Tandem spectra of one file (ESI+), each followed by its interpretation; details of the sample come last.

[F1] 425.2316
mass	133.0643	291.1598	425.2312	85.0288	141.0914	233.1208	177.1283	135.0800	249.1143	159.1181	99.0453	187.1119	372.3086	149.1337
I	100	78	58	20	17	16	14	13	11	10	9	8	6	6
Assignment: Low-mass fragments fit 141.0914 C8H13O2+, 85.0288 C4H5O2+. Formula: undetermined. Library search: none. Elutes at 75 s.

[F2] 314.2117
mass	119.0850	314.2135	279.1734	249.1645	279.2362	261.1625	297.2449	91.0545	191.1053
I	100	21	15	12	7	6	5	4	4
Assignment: Ion C20H28NO2+, likely [M+NH4]+ of C20H24O2; structure open. Confidence 0.79. Elutes at 76 s.
Fragment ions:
  314.2135 C20H28NO2+ precursor
  279.1734 C20H23O+
  261.1625 C20H21+
  249.1645 C19H21+
  119.0850 C9H11+
  91.0545 C7H7+

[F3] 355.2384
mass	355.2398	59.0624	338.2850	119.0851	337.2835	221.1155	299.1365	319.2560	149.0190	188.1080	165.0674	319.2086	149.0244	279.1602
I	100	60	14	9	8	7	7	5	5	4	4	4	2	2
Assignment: Ion formula C22H31N2O2+; adduct and structure open. Another ion of the same compound would help confirm this. Elutes at 77 s.

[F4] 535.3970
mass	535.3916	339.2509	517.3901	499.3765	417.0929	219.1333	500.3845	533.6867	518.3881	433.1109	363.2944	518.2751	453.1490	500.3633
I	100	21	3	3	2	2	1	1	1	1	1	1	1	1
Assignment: Tentative composition C30H56NaO6+. Another ion of the same compound would help confirm this. Confidence 0.72. Elutes at 77 s.

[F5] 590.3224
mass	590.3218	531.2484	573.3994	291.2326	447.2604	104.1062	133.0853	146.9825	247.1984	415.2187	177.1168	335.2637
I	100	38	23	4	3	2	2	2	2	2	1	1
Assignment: Probably LPC 22:6, C30H50NO7P, as [M+Na]+. Confidence 0.72. Elutes at 78 s.
Fragment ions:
  590.3218 C30H50NNaO7P+ precursor
  531.2484 C27H41NaO7P+
  415.2187 C19H37NaO6P+
  291.2326 C19H31O2+
  146.9825 C2H5NaO4P+
  104.1062 C5H14NO+

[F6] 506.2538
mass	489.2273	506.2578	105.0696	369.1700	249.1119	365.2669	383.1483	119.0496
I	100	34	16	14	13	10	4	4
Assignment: Tentative composition C30H36NO6+. Confidence 0.57. Elutes at 88 s.
Fragment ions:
  506.2578 C30H36NO6+ precursor
  489.2273 C30H33O6+
  383.1483 C22H23O6+
  369.1700 C22H25O5+
  249.1119 C14H17O4+
  105.0696 C8H9+

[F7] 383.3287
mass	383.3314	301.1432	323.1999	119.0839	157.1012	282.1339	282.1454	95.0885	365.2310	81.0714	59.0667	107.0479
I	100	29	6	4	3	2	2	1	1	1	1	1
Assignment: Tentative composition C27H43O+. This spectrum alone may not be enough to confirm it. Elutes at 90 s.

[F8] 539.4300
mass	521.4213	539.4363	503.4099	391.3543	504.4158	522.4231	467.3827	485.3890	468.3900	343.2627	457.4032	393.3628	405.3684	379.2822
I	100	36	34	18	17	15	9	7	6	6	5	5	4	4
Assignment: Ion C32H59O6+, likely [M+H]+ of C32H58O6; structure open. Confidence 0.72. Elutes at 90 s.
Structure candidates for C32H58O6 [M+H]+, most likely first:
  11% 13,20-dioxodotriacontanedioic acid, O=C(O)CCCCCCCCCCCC(=O)CCCCCCC(=O)CCCCCCCCCCCC(=O)O
  89% not listed
Fragment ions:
  521.4213 C32H57O5+
  504.4158 C32H56O4+•
  503.4099 C32H55O4+
  457.4032 C31H53O2+
  391.3543 C26H47O2+

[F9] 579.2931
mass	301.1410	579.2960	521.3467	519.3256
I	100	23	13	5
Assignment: Ion formula C32H44NaO8+; adduct and structure open. A better scan would help confirm this. Confidence 0.96. Elutes at 91 s.

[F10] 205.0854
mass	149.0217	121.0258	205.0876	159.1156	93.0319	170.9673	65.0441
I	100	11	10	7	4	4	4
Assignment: [M+H-H2O]+ of C12H14O4; best candidate, uncertain: Monobutyl phthalate, CCCCOC(=O)c1ccccc1C(=O)O. Class: Benzene and substituted derivatives. A better scan would help confirm this. Confidence 0.53. Elutes at 92 s.
Structure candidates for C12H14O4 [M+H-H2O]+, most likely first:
  53% Monobutyl phthalate, CCCCOC(=O)c1ccccc1C(=O)O
  47% not listed
Fragment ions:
  205.0876 C12H13O3+ precursor
  149.0217 C8H5O3+

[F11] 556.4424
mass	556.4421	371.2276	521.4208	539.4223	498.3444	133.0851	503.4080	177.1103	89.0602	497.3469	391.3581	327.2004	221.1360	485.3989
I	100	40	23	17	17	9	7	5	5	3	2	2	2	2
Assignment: [M+NH4]+ of C28H58O9; a weak lead is Octaethylene glycol monododecyl ether, CCCCCCCCCCCCOCCOCCOCCOCCOCCOCCOCCOCCO or something close to it. Elutes at 93 s.

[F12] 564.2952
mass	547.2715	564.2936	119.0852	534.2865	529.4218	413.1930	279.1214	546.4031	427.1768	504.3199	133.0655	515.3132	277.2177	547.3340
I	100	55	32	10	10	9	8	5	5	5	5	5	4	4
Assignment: Tentative composition C33H42NO7+. Confidence 0.57. Elutes at 93 s.
Fragment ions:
  564.2936 C33H42NO7+ precursor
  547.2715 C33H39O7+
  534.2865 C32H40NO6+
  427.1768 C24H27O7+
  413.1930 C24H29O6+
  279.1214 C15H19O5+
  277.2177 C18H29O2+
  133.0655 C9H9O+
  119.0852 C9H11+

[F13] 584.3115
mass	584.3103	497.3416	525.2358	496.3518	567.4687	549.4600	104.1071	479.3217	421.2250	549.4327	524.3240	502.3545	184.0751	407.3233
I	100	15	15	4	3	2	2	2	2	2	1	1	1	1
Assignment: A weak lead: LPC 20:3, C28H52NO7P, [M+K]+. Another ion of the same compound would help confirm this. Confidence 0.64. Elutes at 94 s.
Fragment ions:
  584.3103 C28H52KNO7P+ precursor
  525.2358 C25H43KO7P+
  497.3416 C28H50O5P+
  421.2250 C22H39KO3P+
  184.0751 C12H10NO+
  104.1071 C5H14NO+

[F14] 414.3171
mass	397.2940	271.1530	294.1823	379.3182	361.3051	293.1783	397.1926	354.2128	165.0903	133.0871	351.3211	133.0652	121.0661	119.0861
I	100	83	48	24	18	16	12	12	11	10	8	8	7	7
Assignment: Low-mass fragments fit 119.0861 C9H11+. Formula: undetermined. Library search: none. Elutes at 94 s.

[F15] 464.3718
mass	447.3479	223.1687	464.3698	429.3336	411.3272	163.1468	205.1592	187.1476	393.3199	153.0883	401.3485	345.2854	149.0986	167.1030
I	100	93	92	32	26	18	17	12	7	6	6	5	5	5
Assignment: Ion C28H50NO4+, likely [M+NH4]+ of C28H46O4; structure open. Confidence 0.76. Elutes at 94 s.
Fragment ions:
  464.3698 C28H50NO4+ precursor
  447.3479 C28H47O4+
  429.3336 C28H45O3+
  411.3272 C28H43O2+
  223.1687 C14H23O2+
  205.1592 C14H21O+
  187.1476 C14H19+
  163.1468 C12H19+

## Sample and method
Organism: Homo sapiens
Neuropathy: Neuropathy
Method: reversed-phase LC-MS QTOF positive mode
Clinical group: Pre-diabetic
Material: plasma
Title: Metabolomics Workbench ST000744 - GNPS - Metabolomics of intensive weight management clinic (IWMC) weight loss
Repository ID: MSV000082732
